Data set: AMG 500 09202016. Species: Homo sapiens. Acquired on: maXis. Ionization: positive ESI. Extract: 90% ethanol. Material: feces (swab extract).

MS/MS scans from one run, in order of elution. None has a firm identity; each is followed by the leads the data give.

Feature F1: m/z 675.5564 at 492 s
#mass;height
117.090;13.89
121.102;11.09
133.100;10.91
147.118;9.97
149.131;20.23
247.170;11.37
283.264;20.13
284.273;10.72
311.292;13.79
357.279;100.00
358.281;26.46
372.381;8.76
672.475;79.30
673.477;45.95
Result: Best ion formula, uncertain: C42H75O6+.

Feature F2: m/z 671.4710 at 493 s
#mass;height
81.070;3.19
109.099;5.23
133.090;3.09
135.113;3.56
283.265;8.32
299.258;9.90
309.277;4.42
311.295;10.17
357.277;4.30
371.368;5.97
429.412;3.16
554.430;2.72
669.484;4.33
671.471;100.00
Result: Low-mass fragments fit 135.113 C5H15N2O2+, 81.070 C6H9+. No formula scored well. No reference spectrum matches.

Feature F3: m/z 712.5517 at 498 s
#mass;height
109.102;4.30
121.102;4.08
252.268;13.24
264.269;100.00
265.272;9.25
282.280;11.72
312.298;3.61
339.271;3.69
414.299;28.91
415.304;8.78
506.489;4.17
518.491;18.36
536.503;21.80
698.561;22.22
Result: Best ion formula, uncertain: C44H74NO6+.

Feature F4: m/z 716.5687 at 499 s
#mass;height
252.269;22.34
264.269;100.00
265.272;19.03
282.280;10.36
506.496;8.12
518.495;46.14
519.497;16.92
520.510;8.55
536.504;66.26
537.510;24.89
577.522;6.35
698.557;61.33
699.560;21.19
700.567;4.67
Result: Composition C40H78NO9+; not identified further.

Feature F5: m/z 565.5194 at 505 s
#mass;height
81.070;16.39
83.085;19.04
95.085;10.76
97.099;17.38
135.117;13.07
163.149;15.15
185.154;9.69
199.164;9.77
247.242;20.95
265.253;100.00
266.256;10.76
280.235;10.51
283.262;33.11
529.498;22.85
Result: Composition C36H69O4+; not identified further.

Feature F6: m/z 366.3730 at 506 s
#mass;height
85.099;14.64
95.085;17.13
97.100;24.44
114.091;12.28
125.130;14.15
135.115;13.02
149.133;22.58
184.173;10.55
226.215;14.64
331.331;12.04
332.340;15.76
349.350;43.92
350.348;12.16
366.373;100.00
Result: Composition C24H48NO+; not identified further.

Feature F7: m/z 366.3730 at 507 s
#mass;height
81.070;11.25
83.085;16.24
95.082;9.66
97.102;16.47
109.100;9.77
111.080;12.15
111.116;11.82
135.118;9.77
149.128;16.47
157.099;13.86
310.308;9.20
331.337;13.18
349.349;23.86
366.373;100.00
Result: Best ion formula, uncertain: C24H48NO+.

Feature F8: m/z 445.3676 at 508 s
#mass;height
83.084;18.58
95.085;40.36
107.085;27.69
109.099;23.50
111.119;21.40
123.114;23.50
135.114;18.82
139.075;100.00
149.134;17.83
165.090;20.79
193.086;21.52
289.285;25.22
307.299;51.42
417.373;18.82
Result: Tentative formulas, best first: C29H49O3+ (41% of fragment height). Assuming C29H49O3+: fragments: 307.299 C21H39O+, 165.090 C10H13O2+, 139.075 C8H11O2+, 107.085 C8H11+, 95.085 C7H11+, 83.084 C6H11+. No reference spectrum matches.
